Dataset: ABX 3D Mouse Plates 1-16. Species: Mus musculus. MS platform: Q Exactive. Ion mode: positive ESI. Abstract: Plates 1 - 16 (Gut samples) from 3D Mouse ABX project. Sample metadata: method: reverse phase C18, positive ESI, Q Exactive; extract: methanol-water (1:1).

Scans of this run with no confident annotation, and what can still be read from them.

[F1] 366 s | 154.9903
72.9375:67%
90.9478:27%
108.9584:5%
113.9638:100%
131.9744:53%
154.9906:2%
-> Reads as inorganic or metal-containing ion.

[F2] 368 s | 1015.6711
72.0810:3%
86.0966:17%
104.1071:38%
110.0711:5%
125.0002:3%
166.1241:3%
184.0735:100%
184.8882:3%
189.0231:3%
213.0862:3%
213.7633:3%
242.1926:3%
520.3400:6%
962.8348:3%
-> A weak lead: LPC 17:1 or its isomer PC O-17:1, C25H50NO7P, [2M+H]+. Another ion of the same compound would help confirm this.
Peaks:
  184.0735 C5H15NO4P+
  104.1071 C5H14NO+
  86.0966 C5H12N+

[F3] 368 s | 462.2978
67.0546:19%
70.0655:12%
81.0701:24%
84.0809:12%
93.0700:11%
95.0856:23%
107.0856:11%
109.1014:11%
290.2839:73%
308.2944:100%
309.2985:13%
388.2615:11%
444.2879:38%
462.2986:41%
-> Probably LPE O-18:3, C23H44NO6P, as [M+H]+.
Peaks:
  462.2986 precursor
  444.2879 C23H43NO5P+
  388.2615 C20H39NO4P+
  308.2944 C20H38NO+
  290.2839 C20H36N+
  109.1014 C8H13+
  107.0856 C8H11+
  95.0856 C7H11+
  93.0700 C7H9+
  84.0809 C5H10N+
  81.0701 C6H9+
  70.0655 C4H8N+
  67.0546 C5H7+

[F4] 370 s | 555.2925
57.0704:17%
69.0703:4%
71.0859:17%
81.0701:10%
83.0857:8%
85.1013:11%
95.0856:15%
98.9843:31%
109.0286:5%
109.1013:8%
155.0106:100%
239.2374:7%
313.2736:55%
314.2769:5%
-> Probably LPI 16:0, C25H49O12P, as [M+H-H2O]+.
Peaks:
  313.2736 C19H37O3+
  239.2374 C16H31O+
  155.0106 C3H8O5P+
  109.1013 C8H13+
  109.0286 C6H5O2+
  98.9843 H4O4P+
  95.0856 C7H11+
  85.1013 C6H13+
  83.0857 C6H11+
  81.0701 C6H9+
  71.0859 C5H11+
  69.0703 C5H9+
  57.0704 C4H9+

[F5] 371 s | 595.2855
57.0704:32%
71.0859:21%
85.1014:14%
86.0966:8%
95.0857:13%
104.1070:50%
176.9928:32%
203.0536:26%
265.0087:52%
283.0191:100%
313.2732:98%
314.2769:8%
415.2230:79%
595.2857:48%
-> Probably LPI 16:0, C25H49O12P, as [M+Na]+.
Peaks:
  595.2857 precursor
  415.2230 C19H37NaO6P+
  313.2732 C19H37O3+
  283.0191 C6H13NaO9P+
  265.0087 C6H11NaO8P+
  203.0536 C6H12NaO6+
  176.9928 C3H7NaO5P+
  95.0857 C7H11+
  85.1014 C6H13+
  71.0859 C5H11+
  57.0704 C4H9+

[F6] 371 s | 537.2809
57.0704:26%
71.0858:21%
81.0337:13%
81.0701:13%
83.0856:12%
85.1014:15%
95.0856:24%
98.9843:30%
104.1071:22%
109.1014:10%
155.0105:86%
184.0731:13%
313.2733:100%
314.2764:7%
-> Ion formula probably C25H46O10P+. Another ion of the same compound would help confirm this.
Peaks:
  313.2733 C19H37O3+
  184.0731 C9H12O4+•
  155.0105 C3H8O5P+
  109.1014 C8H13+
  98.9843 H4O4P+
  95.0856 C7H11+
  85.1014 C6H13+
  83.0856 C6H11+
  81.0701 C6H9+
  81.0337 C5H5O+
  71.0858 C5H11+
  57.0704 C4H9+

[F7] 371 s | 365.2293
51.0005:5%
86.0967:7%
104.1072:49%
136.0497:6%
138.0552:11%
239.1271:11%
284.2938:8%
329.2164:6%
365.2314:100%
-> Low-mass fragments fit 138.0552 C7H8NO2+, 104.1072 C5H14NO+, 86.0967 C5H12N+. Possible markers: 104.1072 (choline). Formula: undetermined. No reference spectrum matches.

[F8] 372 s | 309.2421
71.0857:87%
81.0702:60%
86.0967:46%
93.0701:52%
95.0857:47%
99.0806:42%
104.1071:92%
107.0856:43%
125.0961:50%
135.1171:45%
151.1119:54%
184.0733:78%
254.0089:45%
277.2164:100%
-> Losses from the precursor: CH4O to 277.2164. Low-mass fragments fit 151.1119 C10H15O+, 135.1171 C10H15+, 125.0961 C8H13O+, 107.0856 C8H11+, 104.1071 C5H14NO+, 99.0806 C6H11O+, 95.0857 C7H11+, 93.0701 C7H9+, 86.0967 C5H12N+, 81.0702 C6H9+, 71.0857 C5H11+. Possible markers: 104.1071 (choline). Formula: undetermined. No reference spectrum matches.
